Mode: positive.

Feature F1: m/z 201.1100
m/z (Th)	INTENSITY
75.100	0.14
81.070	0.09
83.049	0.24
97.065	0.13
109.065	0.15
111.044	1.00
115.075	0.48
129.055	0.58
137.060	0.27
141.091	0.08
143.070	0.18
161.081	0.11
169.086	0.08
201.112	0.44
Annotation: Likely formula C10H16O4 ([M+H]+, ion C10H17O4+). Confidence 0.80. Eluted at 450 s.
Peaks:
- 201.112: C10H17O4+ precursor
- 169.086: C9H13O3+ loss of CH4O
- 161.081: C7H13O4+ loss of C3H4
- 143.070: C7H11O3+ loss of C3H6O
- 141.091: C8H13O2+ loss of C2H4O2
- 137.060: C8H9O2+ loss of C2H8O2
- 129.055: C6H9O3+ loss of C4H8O
- 115.075: C6H11O2+ loss of C4H6O2
- 111.044: C6H7O2+ loss of C4H10O2
- 109.065: C7H9O+ loss of C3H8O3
- 97.065: C6H9O+
- 83.049: C5H7O+
- 81.070: C6H9+

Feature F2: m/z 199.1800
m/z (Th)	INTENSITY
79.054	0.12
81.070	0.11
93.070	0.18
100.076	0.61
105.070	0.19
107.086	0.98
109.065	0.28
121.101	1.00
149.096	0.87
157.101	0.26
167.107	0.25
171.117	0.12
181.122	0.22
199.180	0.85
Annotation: Likely formula C11H22N2O ([M+H]+, ion C11H23N2O+). Confidence 0.87. Eluted at 454 s.
Peaks:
- 199.180: C11H23N2O+ precursor
- 121.101: C9H13+ loss of C2H10N2O
- 109.065: C7H9O+ loss of C4H14N2
- 107.086: C8H11+ loss of C3H12N2O
- 105.070: C8H9+ loss of C3H14N2O
- 100.076: C5H10NO+ loss of C6H13N
- 93.070: C7H9+
- 81.070: C6H9+
- 79.054: C6H7+

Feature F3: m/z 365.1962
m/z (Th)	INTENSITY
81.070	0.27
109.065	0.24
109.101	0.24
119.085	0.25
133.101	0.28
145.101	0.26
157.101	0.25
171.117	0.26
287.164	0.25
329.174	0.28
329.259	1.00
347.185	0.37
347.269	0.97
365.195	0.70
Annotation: Likely formula C20H28O6 ([M+H]+, ion C20H29O6+). Confidence 0.91. Eluted at 463 s.
Peaks:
- 365.195: C20H29O6+ precursor
- 347.185: C20H27O5+ loss of H2O
- 329.174: C20H25O4+ loss of 2 H2O
- 287.164: C18H23O3+ loss of C2H6O3
- 171.117: C13H15+
- 157.101: C12H13+
- 145.101: C11H13+
- 133.101: C10H13+
- 119.085: C9H11+
- 109.101: C8H13+
- 109.065: C7H9O+
- 81.070: C6H9+

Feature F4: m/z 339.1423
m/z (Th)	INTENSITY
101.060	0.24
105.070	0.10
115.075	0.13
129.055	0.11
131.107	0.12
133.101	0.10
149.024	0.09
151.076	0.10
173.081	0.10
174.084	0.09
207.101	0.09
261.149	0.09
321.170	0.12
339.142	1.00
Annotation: Likely formula C15H24O7 ([M+Na]+, ion C15H24NaO7+). This ion alone may not settle the call. Confidence 0.84. Eluted at 464 s.
Peaks:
- 339.142: C15H24NaO7+ precursor
- 207.101: C12H15O3+
- 173.081: C8H13O4+
- 151.076: C9H11O2+
- 149.024: C8H5O3+
- 133.101: C10H13+
- 131.107: C7H15O2+
- 129.055: C6H9O3+
- 115.075: C6H11O2+
- 105.070: C8H9+
- 101.060: C5H9O2+

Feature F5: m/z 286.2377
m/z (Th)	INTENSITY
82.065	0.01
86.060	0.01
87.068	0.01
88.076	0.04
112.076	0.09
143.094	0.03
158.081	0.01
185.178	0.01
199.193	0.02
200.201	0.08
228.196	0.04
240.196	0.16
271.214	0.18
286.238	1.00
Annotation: Best ion formula, uncertain: C16H32NO3+. Confidence 0.75. Eluted at 456 s.
Peaks:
- 286.238: C16H32NO3+ precursor
- 240.196: C14H26NO2+ loss of C2H6O
- 228.196: C13H26NO2+ loss of C3H6O
- 200.201: C12H26NO+ loss of C4H6O2
- 158.081: C7H12NO3+
- 112.076: C6H10NO+
- 88.076: C4H10NO+
- 86.060: C4H8NO+
- 82.065: C5H8N+

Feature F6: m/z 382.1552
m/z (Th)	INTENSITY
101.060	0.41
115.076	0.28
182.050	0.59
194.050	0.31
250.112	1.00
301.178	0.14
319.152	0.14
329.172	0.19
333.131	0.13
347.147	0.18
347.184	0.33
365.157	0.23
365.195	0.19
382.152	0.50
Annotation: Tentatively CSc1nc(NCC=C(C)C)c2ncn(C3OC(CO)C(O)C3O)c2n1 (C16H23N5O4S, [M+H]+). Class: Purine nucleosides. Confidence 0.66. Eluted at 437 s.
Peaks:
- 382.152: C16H24N5O4S+ precursor
- 319.152: C16H21N3O4+•
- 250.112: C11H16N5S+
- 194.050: C7H8N5S+
- 182.050: C6H8N5S+
- 115.076: C6H11O2+
- 101.060: C5H9O2+
Candidates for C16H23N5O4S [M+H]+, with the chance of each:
- 66% CSc1nc(NCC=C(C)C)c2ncn(C3OC(CO)C(O)C3O)c2n1
- 34% something else

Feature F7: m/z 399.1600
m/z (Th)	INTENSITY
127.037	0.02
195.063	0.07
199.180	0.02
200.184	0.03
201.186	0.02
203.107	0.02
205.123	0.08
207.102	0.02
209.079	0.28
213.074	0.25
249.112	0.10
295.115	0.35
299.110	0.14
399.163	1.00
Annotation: Best ion formula, uncertain: C17H28NaO9+. Confidence 0.79. Eluted at 450 s.
Peaks:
- 399.163: C17H28NaO9+ precursor
- 299.110: C12H20NaO7+
- 295.115: C13H20NaO6+
- 249.112: C14H17O4+
- 213.074: C8H14NaO5+
- 209.079: C9H14NaO4+
- 207.102: C12H15O3+
- 205.123: C13H17O2+
- 203.107: C13H15O2+
- 195.063: C8H12NaO4+
- 127.037: C4H8NaO3+

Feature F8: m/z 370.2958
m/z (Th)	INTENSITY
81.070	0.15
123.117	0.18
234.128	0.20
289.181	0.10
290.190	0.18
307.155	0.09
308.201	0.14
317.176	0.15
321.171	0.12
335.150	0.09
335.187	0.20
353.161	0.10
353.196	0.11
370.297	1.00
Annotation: Best ion formula, uncertain: C21H40NO4+. Eluted at 458 s.

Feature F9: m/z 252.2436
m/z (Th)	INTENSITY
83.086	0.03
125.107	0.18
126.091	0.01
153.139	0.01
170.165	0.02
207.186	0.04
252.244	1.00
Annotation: Tentatively 2,3-dicyclohexyl-1,1-dimethylguanidine, CN(C)C(=NC1CCCCC1)NC1CCCCC1 (C15H29N3, [M+H]+). Class: Organonitrogen compounds. Confidence 0.51. Eluted at 451 s.
Peaks:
- 252.244: C15H30N3+ precursor
- 207.186: C13H23N2+ loss of C2H7N
- 170.165: C9H20N3+ loss of C6H10
- 153.139: C9H17N2+ loss of C6H13N
- 125.107: C7H13N2+
- 83.086: C6H11+
Candidates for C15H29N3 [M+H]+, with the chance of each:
- 51% 2,3-dicyclohexyl-1,1-dimethylguanidine, CN(C)C(=NC1CCCCC1)NC1CCCCC1
- 49% something else

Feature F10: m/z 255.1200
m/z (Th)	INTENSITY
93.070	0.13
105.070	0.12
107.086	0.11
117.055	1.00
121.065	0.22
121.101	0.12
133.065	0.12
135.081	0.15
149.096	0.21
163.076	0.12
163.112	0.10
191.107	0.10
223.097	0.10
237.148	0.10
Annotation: Low-mass fragments fit 117.055 C5H9O3+, 105.070 C8H9+, 93.070 C7H9+. Eluted at 463 s.

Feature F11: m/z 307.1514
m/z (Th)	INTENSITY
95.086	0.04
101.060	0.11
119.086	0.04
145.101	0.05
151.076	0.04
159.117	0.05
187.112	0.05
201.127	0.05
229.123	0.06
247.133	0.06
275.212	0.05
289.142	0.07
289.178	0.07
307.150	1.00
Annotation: Likely formula C15H24O5 ([M+Na]+, ion C15H24NaO5+). This scan alone may not settle the call. Confidence 0.87. Eluted at 444 s.
Peaks:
- 307.150: C15H24NaO5+ precursor
- 289.142: C15H22NaO4+ loss of H2O
- 247.133: C15H19O3+ loss of H5NaO2
- 229.123: C15H17O2+ loss of H7NaO3
- 201.127: C14H17O+
- 187.112: C13H15O+
- 159.117: C12H15+
- 151.076: C9H11O2+
- 145.101: C11H13+
- 119.086: C9H11+
- 101.060: C5H9O2+
- 95.086: C7H11+

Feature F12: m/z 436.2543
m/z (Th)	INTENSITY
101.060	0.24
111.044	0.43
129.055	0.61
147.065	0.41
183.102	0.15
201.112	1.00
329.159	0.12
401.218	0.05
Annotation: [M+NH4]+ of C20H34O9, probably (AA-BD)2 linear, O=C(O)CCCCC(=O)OCCCCOC(=O)CCCCC(=O)OCCCCO. Class: Hydroxy acids and derivatives. Confidence 0.82. Eluted at 443 s.
Peaks:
- 401.218: C20H33O8+ loss of H2O + NH3
- 201.112: C10H17O4+
- 183.102: C10H15O3+
- 147.065: C6H11O4+ (piece *OC(=O)CCCCC(=O)O)
- 129.055: C6H9O3+
- 111.044: C6H7O2+
- 101.060: C5H9O2+ (piece *CCCCC(=O)O)
Candidates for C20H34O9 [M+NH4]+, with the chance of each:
- 82% (AA-BD)2 linear, O=C(O)CCCCC(=O)OCCCCOC(=O)CCCCC(=O)OCCCCO
- 18% something else

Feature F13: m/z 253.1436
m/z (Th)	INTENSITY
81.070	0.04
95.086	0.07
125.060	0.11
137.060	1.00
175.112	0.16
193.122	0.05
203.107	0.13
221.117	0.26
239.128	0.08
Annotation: Likely formula C14H20O4 ([M+H]+, ion C14H21O4+). Confidence 0.72. Eluted at 453 s.
Peaks:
- 239.128: C13H19O4+ loss of CH2
- 221.117: C13H17O3+ loss of CH4O
- 203.107: C13H15O2+ loss of CH6O2
- 193.122: C12H17O2+ loss of C2H4O2
- 175.112: C12H15O+ loss of C2H6O3
- 137.060: C8H9O2+
- 125.060: C7H9O2+
- 95.086: C7H11+
- 81.070: C6H9+

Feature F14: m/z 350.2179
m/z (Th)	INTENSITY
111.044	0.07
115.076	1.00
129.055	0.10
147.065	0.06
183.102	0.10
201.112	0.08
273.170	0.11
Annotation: [M+NH4]+ of C16H28O7; a weak lead is [6-(2-acetyloxyethoxy)-6-oxohexyl] 6-hydroxyhexanoate, CC(=O)OCCOC(=O)CCCCCOC(=O)CCCCCO or something close to it. Confidence 0.50. Eluted at 461 s.
Peaks:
- 273.170: C14H25O5+ loss of C2H7NO2
- 201.112: C10H17O4+
- 183.102: C10H15O3+
- 147.065: C6H11O4+
- 129.055: C6H9O3+
- 115.076: C6H11O2+
- 111.044: C6H7O2+

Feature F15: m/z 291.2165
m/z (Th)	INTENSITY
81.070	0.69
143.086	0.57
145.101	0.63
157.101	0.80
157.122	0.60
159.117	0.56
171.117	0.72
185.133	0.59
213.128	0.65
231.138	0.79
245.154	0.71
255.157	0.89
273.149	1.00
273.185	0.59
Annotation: Best ion formula, uncertain: C15H31O5+. This scan alone may not settle the call. Confidence 0.82. Eluted at 448 s.
Peaks:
- 159.117: C12H15+
- 157.122: C9H17O2+
- 157.101: C12H13+
- 145.101: C11H13+
- 143.086: C11H11+
- 81.070: C6H9+

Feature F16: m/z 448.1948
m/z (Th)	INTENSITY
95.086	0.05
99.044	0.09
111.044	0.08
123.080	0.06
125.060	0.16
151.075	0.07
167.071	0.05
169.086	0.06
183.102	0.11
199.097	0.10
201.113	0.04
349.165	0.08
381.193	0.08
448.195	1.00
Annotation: Best ion formula, uncertain: C21H31NNaO8+. This ion alone may not settle the call. Confidence 0.82. Eluted at 442 s.
Peaks:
- 448.195: C21H31NNaO8+ precursor
- 381.193: C20H29O7+ loss of CH2NNaO
- 349.165: C19H25O6+ loss of C2H6NNaO2
- 201.113: C10H17O4+
- 199.097: C10H15O4+
- 183.102: C10H15O3+
- 169.086: C9H13O3+
- 167.071: C9H11O3+
- 151.075: C9H11O2+
- 125.060: C7H9O2+
- 123.080: C8H11O+
- 111.044: C6H7O2+
- 99.044: C5H7O2+
- 95.086: C7H11+

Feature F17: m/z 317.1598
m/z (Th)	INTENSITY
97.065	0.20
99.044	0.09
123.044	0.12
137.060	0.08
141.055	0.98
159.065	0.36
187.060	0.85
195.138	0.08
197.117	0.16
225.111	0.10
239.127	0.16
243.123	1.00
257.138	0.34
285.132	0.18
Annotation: Likely formula C15H24O7 ([M+H]+, ion C15H25O7+). Confidence 0.90. Eluted at 463 s.
Peaks:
- 257.138: C13H21O5+ loss of C2H4O2
- 243.123: C12H19O5+ loss of C3H6O2
- 197.117: C11H17O3+
- 195.138: C12H19O2+
- 187.060: C8H11O5+
- 159.065: C7H11O4+
- 141.055: C7H9O3+
- 137.060: C8H9O2+
- 123.044: C7H7O2+
- 99.044: C5H7O2+
- 97.065: C6H9O+

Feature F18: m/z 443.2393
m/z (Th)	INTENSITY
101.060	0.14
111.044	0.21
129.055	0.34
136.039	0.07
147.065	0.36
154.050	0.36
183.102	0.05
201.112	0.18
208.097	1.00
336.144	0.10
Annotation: Ranked ion formulas (unconfirmed): C21H35N2O8+ (95% of fragment height). If C21H35N2O8+: fragment formulas: 208.097 C11H14NO3+, 201.112 C10H17O4+, 183.102 C10H15O3+, 154.050 C7H8NO3+, 147.065 C6H11O4+, 136.039 C7H6NO2+, 129.055 C6H9O3+, 111.044 C6H7O2+, 101.060 C5H9O2+. Eluted at 441 s.

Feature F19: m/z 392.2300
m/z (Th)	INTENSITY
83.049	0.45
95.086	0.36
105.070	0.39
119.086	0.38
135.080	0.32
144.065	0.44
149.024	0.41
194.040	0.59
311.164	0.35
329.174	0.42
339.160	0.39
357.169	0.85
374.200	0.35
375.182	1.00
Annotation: Low-mass fragments fit 144.065 C6H10NO3+, 135.080 C9H11O+, 119.086 C9H11+, 105.070 C8H9+, 95.086 C7H11+, 83.049 C5H7O+. Eluted at 453 s.

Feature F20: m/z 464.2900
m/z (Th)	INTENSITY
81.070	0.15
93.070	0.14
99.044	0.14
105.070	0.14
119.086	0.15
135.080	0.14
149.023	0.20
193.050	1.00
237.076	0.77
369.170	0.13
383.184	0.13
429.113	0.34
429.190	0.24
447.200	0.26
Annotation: Low-mass fragments fit 135.080 C9H11O+, 119.086 C9H11+, 105.070 C8H9+, 99.044 C5H7O2+, 93.070 C7H9+, 81.070 C6H9+. Eluted at 444 s.

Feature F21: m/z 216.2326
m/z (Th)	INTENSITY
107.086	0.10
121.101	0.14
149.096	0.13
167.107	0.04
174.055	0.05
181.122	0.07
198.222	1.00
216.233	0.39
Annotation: A weak lead: SPB 13:0;O, C13H29NO, [M+H]+. Confidence 0.56. Eluted at 456 s.
Peaks:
- 216.233: C13H30NO+ precursor
- 198.222: C13H28N+ loss of H2O

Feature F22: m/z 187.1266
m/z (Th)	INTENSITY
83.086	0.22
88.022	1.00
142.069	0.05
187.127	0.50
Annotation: [M+H]+ of C9H18N2S, probably 3-cyclohexyl-1,1-dimethylthiourea, CN(C)C(=S)NC1CCCCC1. Confidence 0.75. Eluted at 435 s.
Peaks:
- 187.127: C9H19N2S+ precursor
- 142.069: C7H12NS+ loss of C2H7N
- 88.022: C3H6NS+ loss of C6H13N
- 83.086: C6H11+ (piece *C1CCCCC1)
Candidates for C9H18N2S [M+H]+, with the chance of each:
- 75% 3-cyclohexyl-1,1-dimethylthiourea, CN(C)C(=S)NC1CCCCC1
- 25% something else

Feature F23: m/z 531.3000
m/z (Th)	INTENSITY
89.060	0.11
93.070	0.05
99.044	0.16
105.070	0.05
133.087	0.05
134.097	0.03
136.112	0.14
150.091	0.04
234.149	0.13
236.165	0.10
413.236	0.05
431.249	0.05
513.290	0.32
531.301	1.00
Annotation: Losses from the precursor: H2O to 513.290. Low-mass fragments fit 150.091 C9H12NO+, 136.112 C9H14N+, 134.097 C9H12N+, 133.087 C6H13O3+, 105.070 C8H9+, 99.044 C5H7O2+, 93.070 C7H9+, 89.060 C4H9O2+. Eluted at 440 s.

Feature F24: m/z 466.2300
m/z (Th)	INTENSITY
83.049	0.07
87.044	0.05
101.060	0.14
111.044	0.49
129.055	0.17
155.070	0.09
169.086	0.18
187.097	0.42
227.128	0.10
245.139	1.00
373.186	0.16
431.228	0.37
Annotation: Best ion formula, uncertain: C20H36NO11+. Confidence 0.68. Eluted at 434 s.
Peaks:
- 373.186: C18H29O8+ loss of C2H7NO3
- 245.139: C12H21O5+
- 227.128: C12H19O4+
- 187.097: C9H15O4+
- 169.086: C9H13O3+
- 155.070: C8H11O3+
- 129.055: C6H9O3+
- 111.044: C6H7O2+
- 101.060: C5H9O2+
- 87.044: C4H7O2+
- 83.049: C5H7O+
Candidates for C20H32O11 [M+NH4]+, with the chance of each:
- 36% CC(O)CC(=O)OC(C)CC(=O)OC(C)CC(=O)OC(C)CC(=O)OC(C)CC(=O)O
- 64% something else

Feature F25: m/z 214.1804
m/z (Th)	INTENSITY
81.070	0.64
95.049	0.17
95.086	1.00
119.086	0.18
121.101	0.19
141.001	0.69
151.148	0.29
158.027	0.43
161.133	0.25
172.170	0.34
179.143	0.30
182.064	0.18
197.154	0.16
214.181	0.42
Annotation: Likely formula C12H23NO2 ([M+H]+, ion C12H24NO2+). Confidence 0.89. Eluted at 461 s.
Peaks:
- 214.181: C12H24NO2+ precursor
- 197.154: C12H21O2+ loss of NH3
- 179.143: C12H19O+ loss of H2O + NH3
- 172.170: C10H22NO+ loss of C2H2O
- 161.133: C12H17+ loss of 2 H2O + NH3
- 151.148: C11H19+ loss of CH5NO2
- 121.101: C9H13+ loss of C3H11NO2
- 119.086: C9H11+ loss of C3H13NO2
- 95.086: C7H11+
- 95.049: C6H7O+
- 81.070: C6H9+

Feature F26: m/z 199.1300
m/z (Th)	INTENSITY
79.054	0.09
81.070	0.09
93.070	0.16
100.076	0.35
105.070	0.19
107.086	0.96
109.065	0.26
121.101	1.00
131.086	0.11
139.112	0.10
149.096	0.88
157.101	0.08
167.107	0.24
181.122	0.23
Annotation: Unassigned. Eluted at 453 s.

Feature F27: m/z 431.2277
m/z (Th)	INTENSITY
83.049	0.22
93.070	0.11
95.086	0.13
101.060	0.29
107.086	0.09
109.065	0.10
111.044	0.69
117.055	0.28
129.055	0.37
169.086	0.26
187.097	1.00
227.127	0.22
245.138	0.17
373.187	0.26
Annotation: Likely formula C21H34O9 ([M+H]+, ion C21H35O9+). Confidence 0.83. Eluted at 446 s.
Peaks:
- 373.187: C18H29O8+ loss of C3H6O
- 227.127: C12H19O4+
- 187.097: C9H15O4+
- 169.086: C9H13O3+
- 129.055: C6H9O3+
- 117.055: C5H9O3+
- 111.044: C6H7O2+
- 109.065: C7H9O+
- 107.086: C8H11+
- 101.060: C5H9O2+
- 95.086: C7H11+
- 93.070: C7H9+
- 83.049: C5H7O+

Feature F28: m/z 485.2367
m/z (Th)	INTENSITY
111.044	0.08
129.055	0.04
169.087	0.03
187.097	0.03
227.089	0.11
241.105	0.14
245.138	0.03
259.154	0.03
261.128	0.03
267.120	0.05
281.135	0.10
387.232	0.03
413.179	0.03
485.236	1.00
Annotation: Likely formula C22H38O10 ([M+Na]+, ion C22H38NaO10+). Confidence 0.85. Eluted at 461 s.
Peaks:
- 485.236: C22H38NaO10+ precursor
- 413.179: C18H30NaO9+ loss of C4H8O
- 281.135: C13H22NaO5+
- 267.120: C12H20NaO5+
- 261.128: C19H17O+
- 259.154: C13H23O5+
- 245.138: C12H21O5+
- 241.105: C10H18NaO5+
- 227.089: C9H16NaO5+
- 187.097: C9H15O4+
- 169.087: C9H13O3+
- 129.055: C6H9O3+
- 111.044: C6H7O2+

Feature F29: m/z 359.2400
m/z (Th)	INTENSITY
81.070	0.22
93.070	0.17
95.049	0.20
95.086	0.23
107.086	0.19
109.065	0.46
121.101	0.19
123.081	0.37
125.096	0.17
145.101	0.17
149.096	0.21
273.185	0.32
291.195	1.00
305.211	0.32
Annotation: Low-mass fragments fit 149.096 C10H13O+, 145.101 C11H13+, 125.096 C8H13O+, 123.081 C8H11O+, 121.101 C9H13+, 109.065 C7H9O+, 107.086 C8H11+, 95.086 C7H11+, 95.049 C6H7O+, 93.070 C7H9+, 81.070 C6H9+. Eluted at 464 s.

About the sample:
Source given for the study: environmental samples
Mass spectrometer: Q Exactive
Study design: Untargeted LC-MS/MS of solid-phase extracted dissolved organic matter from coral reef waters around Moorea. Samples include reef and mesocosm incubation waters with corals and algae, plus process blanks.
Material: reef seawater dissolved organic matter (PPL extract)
Extract: solid-phase extraction (PPL)
Setting: coral reef, Moorea
Data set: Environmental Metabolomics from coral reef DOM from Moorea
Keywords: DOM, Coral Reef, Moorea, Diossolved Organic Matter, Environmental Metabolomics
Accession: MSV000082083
